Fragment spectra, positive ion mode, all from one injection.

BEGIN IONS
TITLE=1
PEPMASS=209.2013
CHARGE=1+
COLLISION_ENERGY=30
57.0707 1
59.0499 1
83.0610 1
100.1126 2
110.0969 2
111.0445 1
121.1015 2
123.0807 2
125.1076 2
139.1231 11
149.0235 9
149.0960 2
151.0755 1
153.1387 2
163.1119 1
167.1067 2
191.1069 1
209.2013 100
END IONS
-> Ion formula probably C13H25N2+. Retention 24.0 min.
Fragment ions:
- 57.0707: C4H9+ loss of C9H16N2
- 83.0610: C4H7N2+ loss of C9H18
- 100.1126: C6H14N+ loss of C7H11N
- 110.0969: C7H12N+ loss of C6H13N
- 121.1015: C9H13+ loss of C4H12N2
- 125.1076: C7H13N2+ loss of C6H12
- 139.1231: C8H15N2+ loss of C5H10
- 153.1387: C9H17N2+ loss of C4H8
- 209.2013: C13H25N2+ (precursor)

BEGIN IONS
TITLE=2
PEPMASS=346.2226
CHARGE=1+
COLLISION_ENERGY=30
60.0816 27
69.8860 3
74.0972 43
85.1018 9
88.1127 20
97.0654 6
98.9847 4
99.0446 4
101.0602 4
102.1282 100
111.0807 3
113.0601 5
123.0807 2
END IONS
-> Ion formula probably C17H32NO6+. Retention 23.3 min.
Fragment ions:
- 85.1018: C6H13+
- 97.0654: C6H9O+
- 99.0446: C5H7O2+
- 113.0601: C6H9O2+

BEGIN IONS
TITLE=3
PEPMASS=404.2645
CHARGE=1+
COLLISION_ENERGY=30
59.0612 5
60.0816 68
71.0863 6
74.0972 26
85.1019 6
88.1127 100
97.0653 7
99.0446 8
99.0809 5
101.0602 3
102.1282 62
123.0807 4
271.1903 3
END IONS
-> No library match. No confident formula. Fragments with one fitting formula: 102.1282 C6H16N+, 99.0446 C5H7O2+, 97.0653 C6H9O+, 88.1127 C5H14N+, 85.1019 C6H13+, 74.0972 C4H12N+, 71.0863 C5H11+. Retention 22.6 min.

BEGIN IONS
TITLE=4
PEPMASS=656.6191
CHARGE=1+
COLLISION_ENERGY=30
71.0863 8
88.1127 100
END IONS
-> Ion formula probably C40H82NO5+. Retention 22.9 min.
Fragment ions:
- 71.0863: C5H11+
- 88.1127: C5H14N+

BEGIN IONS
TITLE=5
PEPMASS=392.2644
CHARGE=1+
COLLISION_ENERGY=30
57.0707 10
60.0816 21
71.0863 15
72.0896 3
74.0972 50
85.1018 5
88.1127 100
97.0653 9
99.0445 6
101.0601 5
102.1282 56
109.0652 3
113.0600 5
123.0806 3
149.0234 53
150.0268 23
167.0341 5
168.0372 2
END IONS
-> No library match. No confident formula. Fragments with one fitting formula: 113.0600 C6H9O2+, 102.1282 C6H16N+, 99.0445 C5H7O2+, 97.0653 C6H9O+, 88.1127 C5H14N+, 74.0972 C4H12N+, 71.0863 C5H11+. The spectrum may be mixed. Retention 24.6 min.

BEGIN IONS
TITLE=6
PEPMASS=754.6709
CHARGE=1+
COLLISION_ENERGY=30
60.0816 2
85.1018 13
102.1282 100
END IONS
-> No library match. Formula candidates: C49H88NO4+ (score 0.82, explains 85%). Fragments with one fitting formula: 102.1282 C6H16N+, 85.1018 C6H13+. Retention 23.9 min.

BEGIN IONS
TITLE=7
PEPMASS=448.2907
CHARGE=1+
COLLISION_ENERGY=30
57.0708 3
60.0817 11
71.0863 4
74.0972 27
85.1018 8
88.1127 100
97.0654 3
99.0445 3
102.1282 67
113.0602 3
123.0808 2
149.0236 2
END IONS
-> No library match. Formula candidates: C22H42NO8+ (score 0.87, explains 82%). Fragments with one fitting formula: 102.1282 C6H16N+, 88.1127 C5H14N+, 85.1018 C6H13+, 74.0972 C4H12N+. Retention 23.7 min.

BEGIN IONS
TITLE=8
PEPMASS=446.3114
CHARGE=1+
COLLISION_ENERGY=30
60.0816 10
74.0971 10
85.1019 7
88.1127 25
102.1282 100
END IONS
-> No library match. Formula candidates: C23H44NO7+ (score 0.88, explains 84%). Under C23H44NO7+: fragments: 102.1282 C6H16N+, 88.1127 C5H14N+, 85.1019 C6H13+, 74.0971 C4H12N+, 60.0816 C3H10N+. Retention 24.5 min.

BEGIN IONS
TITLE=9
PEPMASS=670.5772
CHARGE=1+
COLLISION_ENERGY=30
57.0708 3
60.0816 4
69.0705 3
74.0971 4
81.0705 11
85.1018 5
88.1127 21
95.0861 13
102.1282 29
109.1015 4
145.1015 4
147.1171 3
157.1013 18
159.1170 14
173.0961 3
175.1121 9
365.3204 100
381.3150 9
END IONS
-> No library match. Formula candidates: C43H76NO4+ (score 0.89, explains 94%). Under C43H76NO4+: peaks explained: 381.3150 C27H41O+, 365.3204 C27H41+, 175.1121 C12H15O+, 159.1170 C12H15+, 157.1013 C12H13+, 95.0861 C7H11+, 85.1018 C6H13+, 81.0705 C6H9+. Retention 23.9 min.

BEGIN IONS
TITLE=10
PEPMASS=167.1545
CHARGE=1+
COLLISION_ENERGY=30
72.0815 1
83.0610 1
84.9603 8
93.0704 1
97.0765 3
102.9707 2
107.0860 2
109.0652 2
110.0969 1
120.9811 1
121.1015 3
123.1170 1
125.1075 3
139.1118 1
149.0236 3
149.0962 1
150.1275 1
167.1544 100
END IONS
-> Ion formula probably C10H19N2+. Retention 23.3 min.

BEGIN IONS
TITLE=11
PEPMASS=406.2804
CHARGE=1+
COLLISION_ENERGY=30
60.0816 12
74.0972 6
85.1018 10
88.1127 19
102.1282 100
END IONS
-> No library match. Formula candidates: C20H40NO7+ (score 0.88, explains 87%). Fragments with one fitting formula: 102.1282 C6H16N+, 88.1127 C5H14N+, 85.1018 C6H13+, 74.0972 C4H12N+. Retention 23.7 min.

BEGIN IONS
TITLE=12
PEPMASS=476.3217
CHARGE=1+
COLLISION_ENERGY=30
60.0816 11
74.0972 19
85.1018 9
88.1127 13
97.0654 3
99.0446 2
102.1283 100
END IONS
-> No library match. Formula candidates: C24H46NO8+ (score 0.80, explains 70%). Under C24H46NO8+: fragments: 102.1283 C6H16N+, 88.1127 C5H14N+, 85.1018 C6H13+, 74.0972 C4H12N+, 60.0816 C3H10N+. Retention 23.2 min.

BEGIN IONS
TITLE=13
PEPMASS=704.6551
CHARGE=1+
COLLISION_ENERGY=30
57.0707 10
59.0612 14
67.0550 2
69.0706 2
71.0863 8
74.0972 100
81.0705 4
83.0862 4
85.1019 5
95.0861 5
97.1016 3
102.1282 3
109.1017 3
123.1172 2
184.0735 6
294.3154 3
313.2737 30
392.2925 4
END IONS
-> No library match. Formula candidates: C45H86NO4+ (score 0.81, explains 76%). Under C45H86NO4+: assigned ions: 313.2737 C19H37O3+, 95.0861 C7H11+, 85.1019 C6H13+, 81.0705 C6H9+, 71.0863 C5H11+, 57.0707 C4H9+. Retention 23.4 min.

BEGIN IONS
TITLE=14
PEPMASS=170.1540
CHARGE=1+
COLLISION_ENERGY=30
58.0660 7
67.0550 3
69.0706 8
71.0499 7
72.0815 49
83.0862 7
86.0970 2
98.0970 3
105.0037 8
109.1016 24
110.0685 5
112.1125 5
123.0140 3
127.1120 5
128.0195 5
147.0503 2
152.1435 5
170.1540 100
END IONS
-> Likely formula C10H19NO ([M+H]+, ion C10H20NO+). Retention 23.6 min.
Fragment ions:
- 58.0660: C3H8N+ loss of C7H12O
- 67.0550: C5H7+ loss of C5H13NO
- 69.0706: C5H9+ loss of C5H11NO
- 71.0499: C4H7O+ loss of C6H13N
- 72.0815: C4H10N+ loss of C6H10O
- 83.0862: C6H11+ loss of C4H9NO
- 86.0970: C5H12N+ loss of C5H8O
- 98.0970: C6H12N+ loss of C4H8O
- 109.1016: C8H13+ loss of C2H7NO
- 112.1125: C7H14N+ loss of C3H6O
- 127.1120: C8H15O+ loss of C2H5N
- 152.1435: C10H18N+ loss of H2O
- 170.1540: C10H20NO+ (precursor)

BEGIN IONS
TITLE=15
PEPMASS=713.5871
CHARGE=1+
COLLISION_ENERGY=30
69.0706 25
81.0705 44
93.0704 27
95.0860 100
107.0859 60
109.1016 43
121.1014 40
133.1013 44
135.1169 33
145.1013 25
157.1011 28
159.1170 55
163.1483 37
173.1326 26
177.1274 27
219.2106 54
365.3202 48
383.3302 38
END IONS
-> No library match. No confident formula. Fragments with one fitting formula: 173.1326 C13H17+, 163.1483 C12H19+, 159.1170 C12H15+, 157.1011 C12H13+, 145.1013 C11H13+, 135.1169 C10H15+, 133.1013 C10H13+, 121.1014 C9H13+, 109.1016 C8H13+, 107.0859 C8H11+, 95.0860 C7H11+, 93.0704 C7H9+, 81.0705 C6H9+. Retention 24.6 min.

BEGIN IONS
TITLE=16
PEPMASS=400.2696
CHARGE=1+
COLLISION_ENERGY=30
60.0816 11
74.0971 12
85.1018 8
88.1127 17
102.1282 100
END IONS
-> Ion formula probably C21H38NO6+. Retention 24.7 min.
Fragment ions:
- 60.0816: C3H10N+
- 74.0971: C4H12N+
- 85.1018: C6H13+
- 88.1127: C5H14N+
- 102.1282: C6H16N+

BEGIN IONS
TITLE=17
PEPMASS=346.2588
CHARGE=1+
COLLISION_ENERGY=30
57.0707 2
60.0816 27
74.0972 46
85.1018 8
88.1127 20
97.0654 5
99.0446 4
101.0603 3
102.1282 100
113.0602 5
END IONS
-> Ion formula probably C18H36NO5+. The spectrum may be mixed. Retention 24.5 min.
Fragment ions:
- 60.0816: C3H10N+
- 74.0972: C4H12N+
- 85.1018: C6H13+
- 88.1127: C5H14N+
- 97.0654: C6H9O+
- 99.0446: C5H7O2+
- 102.1282: C6H16N+
- 113.0602: C6H9O2+

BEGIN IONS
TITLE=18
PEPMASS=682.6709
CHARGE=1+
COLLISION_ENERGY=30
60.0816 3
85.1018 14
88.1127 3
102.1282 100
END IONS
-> Ion formula probably C43H88NO4+. Retention 24.1 min.
Fragment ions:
- 85.1018: C6H13+

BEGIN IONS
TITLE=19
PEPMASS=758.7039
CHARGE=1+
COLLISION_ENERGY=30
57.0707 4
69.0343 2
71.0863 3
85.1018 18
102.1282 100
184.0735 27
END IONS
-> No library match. Formula candidates: C49H92NO4+ (score 0.66, explains 87%). Fragments with one fitting formula: 102.1282 C6H16N+, 85.1018 C6H13+. Retention 24.0 min.

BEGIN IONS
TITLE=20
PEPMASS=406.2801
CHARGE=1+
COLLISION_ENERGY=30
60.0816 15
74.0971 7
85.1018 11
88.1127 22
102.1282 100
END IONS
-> Ion formula probably C20H40NO7+. This ion alone may not settle the call. Retention 24.7 min.
Fragment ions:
- 60.0816: C3H10N+
- 74.0971: C4H12N+
- 85.1018: C6H13+
- 88.1127: C5H14N+
- 102.1282: C6H16N+

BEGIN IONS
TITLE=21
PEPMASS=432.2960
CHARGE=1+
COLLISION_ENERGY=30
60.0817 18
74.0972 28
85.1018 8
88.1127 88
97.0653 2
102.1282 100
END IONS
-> Ion formula probably C22H42NO7+. Retention 22.9 min.
Fragment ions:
- 85.1018: C6H13+

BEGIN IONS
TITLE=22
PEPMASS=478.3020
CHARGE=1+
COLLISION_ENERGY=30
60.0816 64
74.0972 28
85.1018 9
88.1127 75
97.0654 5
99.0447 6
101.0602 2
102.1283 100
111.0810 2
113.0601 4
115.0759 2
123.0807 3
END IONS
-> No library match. No confident formula. Fragments with one fitting formula: 102.1283 C6H16N+, 99.0447 C5H7O2+, 97.0654 C6H9O+, 88.1127 C5H14N+, 85.1018 C6H13+, 74.0972 C4H12N+. Retention 24.0 min.

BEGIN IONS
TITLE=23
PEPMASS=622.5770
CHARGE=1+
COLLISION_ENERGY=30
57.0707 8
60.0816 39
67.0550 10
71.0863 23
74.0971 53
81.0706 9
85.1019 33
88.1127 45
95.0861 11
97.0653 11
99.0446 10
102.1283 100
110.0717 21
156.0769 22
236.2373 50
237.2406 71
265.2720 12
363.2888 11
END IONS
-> Composition C39H76NO4+; not identified further. A better scan would help confirm this. Retention 23.2 min.
Fragment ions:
- 57.0707: C4H9+
- 67.0550: C5H7+
- 71.0863: C5H11+
- 81.0706: C6H9+
- 85.1019: C6H13+
- 95.0861: C7H11+
- 97.0653: C6H9O+
- 99.0446: C5H7O2+
- 236.2373: C16H30N+

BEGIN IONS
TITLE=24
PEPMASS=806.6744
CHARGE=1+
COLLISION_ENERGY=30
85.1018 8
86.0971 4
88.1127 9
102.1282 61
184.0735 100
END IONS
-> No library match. No confident formula. Fragments with one fitting formula: 102.1282 C6H16N+, 88.1127 C5H14N+, 85.1018 C6H13+. Retention 23.2 min.

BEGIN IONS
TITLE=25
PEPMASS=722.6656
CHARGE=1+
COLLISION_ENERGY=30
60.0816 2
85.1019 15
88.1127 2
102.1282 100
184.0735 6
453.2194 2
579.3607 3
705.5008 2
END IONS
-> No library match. Formula candidates: C45H88NO5+ (score 0.81, explains 67%). Fragments with one fitting formula: 102.1282 C6H16N+, 85.1019 C6H13+. Retention 22.9 min.

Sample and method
Species: Homo sapiens
Instrument: Thermo Q Exactive Orbitrap
Extract: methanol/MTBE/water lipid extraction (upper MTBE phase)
Material: pancreatic cancer cells
Strain: MiaPaCa-2
Sample: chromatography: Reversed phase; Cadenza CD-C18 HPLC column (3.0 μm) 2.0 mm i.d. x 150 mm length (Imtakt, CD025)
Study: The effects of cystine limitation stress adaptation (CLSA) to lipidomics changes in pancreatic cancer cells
